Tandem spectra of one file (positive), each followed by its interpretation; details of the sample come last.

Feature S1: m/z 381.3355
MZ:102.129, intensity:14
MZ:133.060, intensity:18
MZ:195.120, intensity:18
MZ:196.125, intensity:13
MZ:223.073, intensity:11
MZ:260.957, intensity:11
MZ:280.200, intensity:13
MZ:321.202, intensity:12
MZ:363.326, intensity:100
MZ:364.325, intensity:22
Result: Mass differences fit H2O to 363.326. By mass alone: 102.129 C6H16N+. Elutes at 2.0 min.

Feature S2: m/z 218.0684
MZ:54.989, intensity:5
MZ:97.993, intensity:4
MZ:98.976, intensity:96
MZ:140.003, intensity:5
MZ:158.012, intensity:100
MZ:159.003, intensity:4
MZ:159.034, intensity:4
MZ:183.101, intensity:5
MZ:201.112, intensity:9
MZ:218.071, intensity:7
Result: Probably not a sample metabolite as such: calcium adduct ion, CaC5H17NO4Na+. Elutes at 15.2 min.

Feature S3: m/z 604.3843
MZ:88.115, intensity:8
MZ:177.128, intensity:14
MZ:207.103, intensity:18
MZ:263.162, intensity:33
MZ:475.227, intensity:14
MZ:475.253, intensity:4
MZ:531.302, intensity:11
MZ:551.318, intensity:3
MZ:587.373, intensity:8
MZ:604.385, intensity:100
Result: Ion formula probably C34H54NO8+. The call may need more than this one scan. Elutes at 9.7 min.

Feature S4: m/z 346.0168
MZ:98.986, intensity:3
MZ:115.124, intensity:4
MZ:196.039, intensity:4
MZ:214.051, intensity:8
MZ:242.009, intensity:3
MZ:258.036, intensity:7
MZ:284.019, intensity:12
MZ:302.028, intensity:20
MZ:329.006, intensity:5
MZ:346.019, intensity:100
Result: Reads as metal adduct ion. Elutes at 0.5 min.

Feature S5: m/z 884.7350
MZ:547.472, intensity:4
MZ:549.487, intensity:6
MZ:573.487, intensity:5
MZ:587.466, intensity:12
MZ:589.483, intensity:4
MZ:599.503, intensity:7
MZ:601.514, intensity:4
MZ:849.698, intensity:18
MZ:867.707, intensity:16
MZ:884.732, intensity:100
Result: Ion formula probably C55H98NO7+. Elutes at 8.8 min.
Annotated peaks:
547.472 C35H63O4+
549.487 C35H65O4+
573.487 C37H65O4+
587.466 C37H63O5+
589.483 C37H65O5+
599.503 C39H67O4+
849.698 C55H93O6+
867.707 C55H95O7+
884.732 C55H98NO7+ (precursor)

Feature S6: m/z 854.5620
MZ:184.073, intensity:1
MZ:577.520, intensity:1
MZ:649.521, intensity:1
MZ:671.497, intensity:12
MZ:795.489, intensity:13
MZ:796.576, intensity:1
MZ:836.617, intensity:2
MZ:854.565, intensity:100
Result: The ion is C48H82NNaO8P+. Elutes at 6.0 min.

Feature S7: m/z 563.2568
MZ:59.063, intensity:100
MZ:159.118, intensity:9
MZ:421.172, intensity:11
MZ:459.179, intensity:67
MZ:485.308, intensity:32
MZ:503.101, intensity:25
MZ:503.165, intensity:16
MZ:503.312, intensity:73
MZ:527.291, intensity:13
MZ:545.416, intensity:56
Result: By mass alone: 159.118 C12H15+. Elutes at 0.9 min.

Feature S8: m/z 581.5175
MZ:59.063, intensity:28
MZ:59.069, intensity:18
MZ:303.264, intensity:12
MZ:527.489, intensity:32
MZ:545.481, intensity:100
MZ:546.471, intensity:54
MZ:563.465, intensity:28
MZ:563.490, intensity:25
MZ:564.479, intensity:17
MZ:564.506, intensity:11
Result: Mass differences fit 3 H2O to 527.489. Elutes at 3.4 min.

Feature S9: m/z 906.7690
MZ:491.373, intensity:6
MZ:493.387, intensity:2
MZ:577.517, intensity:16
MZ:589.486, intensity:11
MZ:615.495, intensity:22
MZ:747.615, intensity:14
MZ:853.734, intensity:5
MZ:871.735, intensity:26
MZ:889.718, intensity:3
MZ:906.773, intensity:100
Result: The ion is C55H104NO8+. Elutes at 8.8 min.

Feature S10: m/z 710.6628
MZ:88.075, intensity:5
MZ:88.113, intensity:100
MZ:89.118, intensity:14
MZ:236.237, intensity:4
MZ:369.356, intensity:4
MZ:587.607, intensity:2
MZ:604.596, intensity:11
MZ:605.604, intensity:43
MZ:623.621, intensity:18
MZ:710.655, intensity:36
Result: By mass alone: 88.113 C5H14N+, 88.075 C4H10NO+. Elutes at 8.5 min.

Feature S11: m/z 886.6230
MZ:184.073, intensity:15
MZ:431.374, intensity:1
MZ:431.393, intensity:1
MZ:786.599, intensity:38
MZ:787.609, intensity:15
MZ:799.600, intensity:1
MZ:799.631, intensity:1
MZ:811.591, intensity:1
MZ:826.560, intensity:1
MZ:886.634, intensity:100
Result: A weak lead: PC 42:5, C50H90NO8P, [M+Na]+. This scan alone may not settle the call. Elutes at 6.7 min.

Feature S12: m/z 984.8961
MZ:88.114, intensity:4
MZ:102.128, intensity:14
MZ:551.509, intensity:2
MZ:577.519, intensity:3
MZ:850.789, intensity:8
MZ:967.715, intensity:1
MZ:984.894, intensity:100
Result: Ion formula probably C63H118NO6+. Class: Glycerolipids. Elutes at 10.5 min.
Annotated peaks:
551.509 C38H65NO+•
577.519 C37H69O4+
850.789 C53H104NO6+
984.894 C63H118NO6+ (precursor)

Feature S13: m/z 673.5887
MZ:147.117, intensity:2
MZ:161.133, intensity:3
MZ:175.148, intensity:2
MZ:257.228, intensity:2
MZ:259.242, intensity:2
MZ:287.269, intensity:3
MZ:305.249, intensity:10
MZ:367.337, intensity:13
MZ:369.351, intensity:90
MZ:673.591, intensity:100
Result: Tentative formulas, best first: C42H77N2O4+ (score 0.19, explains 94%). Elutes at 9.4 min.

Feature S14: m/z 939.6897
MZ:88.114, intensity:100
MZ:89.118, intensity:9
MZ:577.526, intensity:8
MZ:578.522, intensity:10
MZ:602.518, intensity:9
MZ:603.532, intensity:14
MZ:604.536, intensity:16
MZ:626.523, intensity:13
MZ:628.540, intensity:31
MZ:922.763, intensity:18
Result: Ion formula probably C59H96KO6+. Another ion of the same compound would help confirm this. Elutes at 9.9 min.

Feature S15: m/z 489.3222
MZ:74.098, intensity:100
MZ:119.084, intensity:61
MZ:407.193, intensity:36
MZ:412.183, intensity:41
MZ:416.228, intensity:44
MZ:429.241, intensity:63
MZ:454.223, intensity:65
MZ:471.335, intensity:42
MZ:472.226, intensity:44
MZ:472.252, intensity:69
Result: No annotation. Elutes at 0.8 min.

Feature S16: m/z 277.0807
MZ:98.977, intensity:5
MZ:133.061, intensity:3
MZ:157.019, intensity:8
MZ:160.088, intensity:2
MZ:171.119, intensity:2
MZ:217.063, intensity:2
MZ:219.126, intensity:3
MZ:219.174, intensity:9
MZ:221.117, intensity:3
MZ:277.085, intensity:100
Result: No confident match or formula. Elutes at 0.5 min.

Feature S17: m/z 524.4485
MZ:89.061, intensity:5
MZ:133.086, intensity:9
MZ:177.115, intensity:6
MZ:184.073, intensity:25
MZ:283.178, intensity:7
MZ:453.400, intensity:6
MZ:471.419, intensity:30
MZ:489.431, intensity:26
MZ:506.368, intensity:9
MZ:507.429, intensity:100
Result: Tentatively CCCCCCCCCCCCCCCCOCCOCCOCCOCCOCCOCCO or a related isomer (C28H58O7, [M+NH4]+). Elutes at 3.4 min.
Annotated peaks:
507.429 C28H59O7+
Structure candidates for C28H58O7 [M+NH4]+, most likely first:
CCCCCCCCCCCCCCCCOCCOCCOCCOCCOCCOCCO 0.60
not listed 0.40

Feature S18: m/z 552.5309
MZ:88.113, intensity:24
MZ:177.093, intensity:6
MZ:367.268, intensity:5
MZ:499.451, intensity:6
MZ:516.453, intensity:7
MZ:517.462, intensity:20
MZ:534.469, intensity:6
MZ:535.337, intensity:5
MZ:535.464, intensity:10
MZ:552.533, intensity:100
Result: By mass alone: 88.113 C5H14N+. Elutes at 4.0 min.

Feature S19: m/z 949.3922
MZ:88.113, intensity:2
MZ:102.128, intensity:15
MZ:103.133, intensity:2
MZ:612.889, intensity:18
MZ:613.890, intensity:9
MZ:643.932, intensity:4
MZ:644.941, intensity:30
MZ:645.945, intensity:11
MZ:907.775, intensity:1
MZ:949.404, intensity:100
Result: By mass alone: 102.128 C6H16N+, 88.113 C5H14N+. Elutes at 10.7 min.

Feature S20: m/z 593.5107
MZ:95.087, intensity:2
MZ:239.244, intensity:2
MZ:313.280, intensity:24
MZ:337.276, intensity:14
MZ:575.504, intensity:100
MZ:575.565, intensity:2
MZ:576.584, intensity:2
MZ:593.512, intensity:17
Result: Ion formula probably C37H69O5+. This scan alone may not settle the call. Elutes at 7.6 min.
Annotated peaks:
337.276 C21H37O3+
575.504 C37H67O4+
593.512 C37H69O5+ (precursor)

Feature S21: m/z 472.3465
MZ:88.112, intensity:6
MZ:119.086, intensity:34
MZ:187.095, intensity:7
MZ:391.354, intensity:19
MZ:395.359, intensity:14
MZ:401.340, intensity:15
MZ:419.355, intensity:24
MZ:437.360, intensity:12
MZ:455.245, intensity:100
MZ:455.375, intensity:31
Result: By mass alone: 119.086 C9H11+, 88.112 C5H14N+. Elutes at 1.2 min.

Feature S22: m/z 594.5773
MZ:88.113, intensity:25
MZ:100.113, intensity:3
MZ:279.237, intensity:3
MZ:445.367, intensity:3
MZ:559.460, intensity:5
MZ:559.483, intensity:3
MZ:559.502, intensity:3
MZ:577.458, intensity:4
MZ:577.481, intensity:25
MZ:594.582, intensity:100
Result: By mass alone: 100.113 C6H14N+, 88.113 C5H14N+. Elutes at 4.9 min.

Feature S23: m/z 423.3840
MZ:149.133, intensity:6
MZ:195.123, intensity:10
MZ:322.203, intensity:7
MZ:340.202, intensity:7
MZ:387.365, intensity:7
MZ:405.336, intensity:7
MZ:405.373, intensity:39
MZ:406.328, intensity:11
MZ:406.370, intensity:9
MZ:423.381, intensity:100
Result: Mass differences fit H2O to 405.373, 2 H2O to 387.365. By mass alone: 149.133 C11H17+. Elutes at 3.0 min.

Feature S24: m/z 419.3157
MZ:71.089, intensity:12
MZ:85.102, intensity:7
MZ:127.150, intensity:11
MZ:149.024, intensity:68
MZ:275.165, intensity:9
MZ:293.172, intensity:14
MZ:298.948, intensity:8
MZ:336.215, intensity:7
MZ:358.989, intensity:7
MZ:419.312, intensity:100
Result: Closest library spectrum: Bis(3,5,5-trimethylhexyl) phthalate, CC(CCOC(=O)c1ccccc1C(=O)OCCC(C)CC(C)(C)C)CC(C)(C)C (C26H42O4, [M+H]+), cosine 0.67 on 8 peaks; too weak to name it. Tentative formulas, best first: C26H43O4+ (score 0.20, explains 30%). By mass alone: 85.102 C6H13+. Elutes at 19.7 min.

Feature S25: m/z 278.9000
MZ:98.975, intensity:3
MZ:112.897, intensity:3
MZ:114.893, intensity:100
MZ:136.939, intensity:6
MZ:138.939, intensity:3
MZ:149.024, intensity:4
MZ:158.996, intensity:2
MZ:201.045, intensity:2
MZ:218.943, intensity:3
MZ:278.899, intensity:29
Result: Reads as inorganic or metal-containing ion. Elutes at 0.4 min.

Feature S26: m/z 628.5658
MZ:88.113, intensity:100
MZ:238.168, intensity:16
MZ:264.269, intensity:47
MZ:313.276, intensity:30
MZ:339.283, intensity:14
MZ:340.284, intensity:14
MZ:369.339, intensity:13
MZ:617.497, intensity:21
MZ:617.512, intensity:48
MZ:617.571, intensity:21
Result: Ion formula probably C41H74NO3+. This scan alone may not settle the call. Elutes at 8.0 min.
Annotated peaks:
88.113 C5H14N+
264.269 C18H34N+
313.276 C19H37O3+
340.284 C20H38NO3+

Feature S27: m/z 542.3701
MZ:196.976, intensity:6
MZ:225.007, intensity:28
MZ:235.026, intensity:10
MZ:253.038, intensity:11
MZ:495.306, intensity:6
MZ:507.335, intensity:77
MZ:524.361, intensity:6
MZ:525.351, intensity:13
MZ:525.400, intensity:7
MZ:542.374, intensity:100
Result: Tentative formulas, best first: C26H58NO6P2+ (score 0.25, explains 73%). Mass differences fit H2O + NH3 to 507.335. Elutes at 12.0 min.

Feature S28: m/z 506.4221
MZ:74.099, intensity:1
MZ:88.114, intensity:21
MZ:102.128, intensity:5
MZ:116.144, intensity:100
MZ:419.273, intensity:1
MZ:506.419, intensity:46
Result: Tentative formulas, best first: C31H56NO4+ (score 0.17, explains 64%). By mass alone: 116.144 C7H18N+. Elutes at 15.8 min.

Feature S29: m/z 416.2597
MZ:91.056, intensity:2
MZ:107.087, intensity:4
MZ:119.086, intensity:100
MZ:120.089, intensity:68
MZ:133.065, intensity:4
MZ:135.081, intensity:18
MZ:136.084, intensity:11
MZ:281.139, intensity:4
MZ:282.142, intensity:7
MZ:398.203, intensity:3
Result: By mass alone: 135.081 C9H11O+, 119.086 C9H11+. Elutes at 0.8 min.

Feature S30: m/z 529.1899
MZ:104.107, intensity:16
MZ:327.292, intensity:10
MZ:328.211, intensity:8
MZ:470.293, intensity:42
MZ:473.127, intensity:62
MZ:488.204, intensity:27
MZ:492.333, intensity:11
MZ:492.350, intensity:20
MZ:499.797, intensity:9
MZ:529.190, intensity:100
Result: Mass differences fit C4H8 to 473.127. By mass alone: 104.107 C5H14NO+. Elutes at 1.9 min.

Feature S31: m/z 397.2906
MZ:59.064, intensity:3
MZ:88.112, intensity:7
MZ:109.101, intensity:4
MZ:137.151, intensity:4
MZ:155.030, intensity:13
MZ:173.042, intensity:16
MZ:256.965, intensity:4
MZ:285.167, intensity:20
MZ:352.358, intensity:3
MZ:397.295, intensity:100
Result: By mass alone: 109.101 C8H13+, 88.112 C5H14N+. Elutes at 3.9 min.

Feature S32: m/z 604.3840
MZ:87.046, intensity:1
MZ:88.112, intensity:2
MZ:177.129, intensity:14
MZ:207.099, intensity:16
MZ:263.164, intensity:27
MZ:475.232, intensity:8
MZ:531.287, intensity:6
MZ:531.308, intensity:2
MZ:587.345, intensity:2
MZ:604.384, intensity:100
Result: Ion formula probably C34H54NO8+. The call may need more than this one scan. Elutes at 11.2 min.

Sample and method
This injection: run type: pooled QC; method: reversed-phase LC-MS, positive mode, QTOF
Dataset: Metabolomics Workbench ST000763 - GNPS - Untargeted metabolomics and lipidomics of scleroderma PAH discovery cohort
